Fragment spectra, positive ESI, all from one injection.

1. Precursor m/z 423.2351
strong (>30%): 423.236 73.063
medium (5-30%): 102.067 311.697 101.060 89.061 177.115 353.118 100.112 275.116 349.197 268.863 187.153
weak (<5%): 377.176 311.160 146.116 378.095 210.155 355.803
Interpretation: Low-mass fragments fit 101.060 C5H9O2+, 100.112 C6H14N+. tR 56 s.

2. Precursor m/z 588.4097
strong (>30%): 87.044 [C4H7O2+] 588.409 [C31H58NO9+ (precursor)]
medium (5-30%): 88.047
weak (<5%): 71.084
Interpretation: [M+NH4]+ of C31H54O9; best candidate, uncertain: CCCCCCCCCc1ccc(OCCOCCOCCOCCOCCOCCOCCOC(C)=O)cc1. This scan alone may not settle the call. Confidence 0.62. tR 339 s.
Structure candidates for C31H54O9 [M+NH4]+, most likely first: CCCCCCCCCc1ccc(OCCOCCOCCOCCOCCOCCOCCOC(C)=O)cc1 (62%); not listed (38%)

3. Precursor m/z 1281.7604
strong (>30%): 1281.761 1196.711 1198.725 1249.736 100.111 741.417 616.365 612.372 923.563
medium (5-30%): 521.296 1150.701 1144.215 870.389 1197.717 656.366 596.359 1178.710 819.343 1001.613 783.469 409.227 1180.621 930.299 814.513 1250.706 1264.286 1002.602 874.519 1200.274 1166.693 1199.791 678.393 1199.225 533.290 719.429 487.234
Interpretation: Neutral losses: CH4O to 1249.736. Low-mass fragments fit 100.111 C6H14N+. tR 56 s.

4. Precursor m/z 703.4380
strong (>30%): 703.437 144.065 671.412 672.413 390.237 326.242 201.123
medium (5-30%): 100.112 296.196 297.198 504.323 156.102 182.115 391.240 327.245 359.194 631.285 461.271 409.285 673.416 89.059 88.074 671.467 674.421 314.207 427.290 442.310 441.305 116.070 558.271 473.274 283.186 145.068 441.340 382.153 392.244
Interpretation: Neutral losses: CH4O to 671.412. Low-mass fragments fit 144.065 C6H10NO3+, 116.070 C5H10NO2+, 100.112 C6H14N+, 89.059 C4H9O2+. tR 238 s.

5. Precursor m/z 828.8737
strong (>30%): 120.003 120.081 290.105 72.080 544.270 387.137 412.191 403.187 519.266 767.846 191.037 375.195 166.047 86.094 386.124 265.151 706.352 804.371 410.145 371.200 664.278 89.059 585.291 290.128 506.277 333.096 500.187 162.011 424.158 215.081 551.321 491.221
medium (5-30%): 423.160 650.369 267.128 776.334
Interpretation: Low-mass fragments fit 120.081 C8H10N+, 89.059 C4H9O2+. Often a marker: 120.081 (phenylalanine immonium), 89.059 (polyethylene glycol unit); isomers are possible. tR 108 s.

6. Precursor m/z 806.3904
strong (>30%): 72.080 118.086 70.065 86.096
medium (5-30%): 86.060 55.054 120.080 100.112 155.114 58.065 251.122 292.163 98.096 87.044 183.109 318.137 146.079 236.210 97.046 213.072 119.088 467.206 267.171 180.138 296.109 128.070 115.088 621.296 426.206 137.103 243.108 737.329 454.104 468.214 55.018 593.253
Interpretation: Low-mass fragments fit 120.080 C8H10N+, 118.086 C5H12NO2+, 100.112 C6H14N+, 98.096 C6H12N+, 87.044 C4H7O2+, 86.096 C5H12N+, 86.060 C4H8NO+, 72.080 C4H10N+, 70.065 C4H8N+, 58.065 C3H8N+, 55.054 C4H7+, 55.018 C3H3O+. Often a marker: 120.080 (phenylalanine immonium), 86.096 (leucine or isoleucine immonium), 70.065 (proline immonium); isomers are possible. tR 108 s.

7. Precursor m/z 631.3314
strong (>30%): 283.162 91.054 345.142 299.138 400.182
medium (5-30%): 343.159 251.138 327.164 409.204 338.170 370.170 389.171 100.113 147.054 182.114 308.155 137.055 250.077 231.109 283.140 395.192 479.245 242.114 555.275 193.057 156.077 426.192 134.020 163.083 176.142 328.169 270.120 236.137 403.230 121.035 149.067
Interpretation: Low-mass fragments fit 100.113 C6H14N+, 91.054 C7H7+. Often a marker: 91.054 (benzyl or tropylium); isomers are possible. tR 82 s.

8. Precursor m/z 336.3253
strong (>30%): 95.086 [C7H11+] 81.070 [C6H9+] 57.070 [C4H9+] 97.063 97.101 [C7H13+] 319.299 [C22H39O+ (loss of NH3)] 133.102 [C10H13+] 114.091 [C6H12NO+] 71.086 [C5H11+] 301.285 83.084 [C6H11+] 135.116 [C10H15+] 111.116
medium (5-30%): 55.052 137.132 [C10H17+] 149.131 147.115 141.992 137.095 72.088 109.102 [C8H13+] 142.124 110.106 84.089 229.118 221.226 [C16H29+] 119.096 103.075 86.106 71.049 [C4H7O+] 67.053 [C5H7+] 175.150 100.074 248.243 123.119 148.119
Interpretation: Tentatively the lipid FA 22:2 amide (C22H41NO, [M+H]+). Confidence 0.57. tR 312 s.

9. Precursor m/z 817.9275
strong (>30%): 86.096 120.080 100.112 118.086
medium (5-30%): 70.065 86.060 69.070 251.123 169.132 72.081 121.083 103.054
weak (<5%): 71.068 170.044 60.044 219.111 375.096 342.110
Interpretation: Low-mass fragments fit 120.080 C8H10N+, 118.086 C5H12NO2+, 103.054 C8H7+, 100.112 C6H14N+, 86.096 C5H12N+, 86.060 C4H8NO+, 72.081 C4H10N+, 70.065 C4H8N+, 69.070 C5H9+. Often a marker: 120.080 (phenylalanine immonium), 86.096 (leucine or isoleucine immonium), 70.065 (proline immonium); isomers are possible. tR 297 s.

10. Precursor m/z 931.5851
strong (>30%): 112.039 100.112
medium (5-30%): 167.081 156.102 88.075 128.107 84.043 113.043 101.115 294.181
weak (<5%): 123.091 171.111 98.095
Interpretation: Low-mass fragments fit 156.102 C8H14NO2+, 128.107 C7H14NO+, 112.039 C5H6NO2+, 100.112 C6H14N+, 88.075 C4H10NO+. tR 240 s.

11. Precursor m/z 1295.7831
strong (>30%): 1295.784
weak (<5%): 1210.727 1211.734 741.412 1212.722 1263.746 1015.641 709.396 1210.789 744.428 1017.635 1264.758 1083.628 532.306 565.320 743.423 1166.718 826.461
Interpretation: Ion C64H108N10NaO16+, likely [M+Na]+ of C64H108N10O16; structure open. tR 64 s.

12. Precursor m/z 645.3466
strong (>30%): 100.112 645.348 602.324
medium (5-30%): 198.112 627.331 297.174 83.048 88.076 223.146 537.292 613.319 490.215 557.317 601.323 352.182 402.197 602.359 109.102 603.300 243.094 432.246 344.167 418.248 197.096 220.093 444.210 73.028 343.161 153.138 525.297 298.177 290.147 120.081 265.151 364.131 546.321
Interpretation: Neutral losses: CH4O to 613.319, C3H6 to 603.300. Low-mass fragments fit 120.081 C8H10N+, 109.102 C8H13+, 100.112 C6H14N+, 88.076 C4H10NO+, 73.028 C3H5O2+. tR 110 s.

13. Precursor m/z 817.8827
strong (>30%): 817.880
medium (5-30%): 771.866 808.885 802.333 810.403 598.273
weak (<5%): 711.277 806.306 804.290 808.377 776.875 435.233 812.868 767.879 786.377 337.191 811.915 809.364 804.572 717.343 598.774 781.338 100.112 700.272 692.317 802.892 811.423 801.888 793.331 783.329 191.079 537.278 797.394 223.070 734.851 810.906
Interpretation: Low-mass fragments fit 100.112 C6H14N+. tR 106 s.

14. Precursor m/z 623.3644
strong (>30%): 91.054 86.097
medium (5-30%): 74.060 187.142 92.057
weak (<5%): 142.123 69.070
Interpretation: Low-mass fragments fit 91.054 C7H7+, 86.097 C5H12N+, 74.060 C3H8NO+. Often a marker: 91.054 (benzyl or tropylium), 86.097 (leucine or isoleucine immonium); isomers are possible. tR 115 s.

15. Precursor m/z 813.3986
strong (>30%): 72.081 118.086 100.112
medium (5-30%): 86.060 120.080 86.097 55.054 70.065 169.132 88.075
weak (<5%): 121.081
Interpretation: Low-mass fragments fit 120.080 C8H10N+, 118.086 C5H12NO2+, 100.112 C6H14N+, 88.075 C4H10NO+, 86.097 C5H12N+, 86.060 C4H8NO+, 72.081 C4H10N+, 70.065 C4H8N+, 55.054 C4H7+. Often a marker: 120.080 (phenylalanine immonium), 86.097 (leucine or isoleucine immonium); isomers are possible. tR 113 s.

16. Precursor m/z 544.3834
strong (>30%): 87.044 [C4H7O2+]
medium (5-30%): 544.384 [C29H54NO8+ (precursor)] 89.059 88.046 291.227 165.092 [C10H13O2+]
weak (<5%): 177.112 247.116
Interpretation: Ion C29H54NO8+, likely [M+NH4]+ of C29H50O8; structure open. Confidence 0.83. tR 354 s.
Structure candidates for C29H50O8 [M+NH4]+, most likely first: CCCCCCCCCc1ccc(OCCOCCOCCOCCOCCOCCOC(C)=O)cc1 (52%); CCCCCCCCCc1ccc(OCCOCCOCCOCCOCCOCCCC(=O)O)cc1 (6%); CCCCCCCCCc1ccc(OCCOCCOCCOCCOCCOCCOCC=O)cc1 (4%); CCCCCCCCCc1ccc(OCCOCCOCCOCCOCCOCCC(=O)OC)cc1 (3%); not listed (35%)

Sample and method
Organism: Tunicata
Acquired on: 6545 Q-TOF LC/MS
Preparation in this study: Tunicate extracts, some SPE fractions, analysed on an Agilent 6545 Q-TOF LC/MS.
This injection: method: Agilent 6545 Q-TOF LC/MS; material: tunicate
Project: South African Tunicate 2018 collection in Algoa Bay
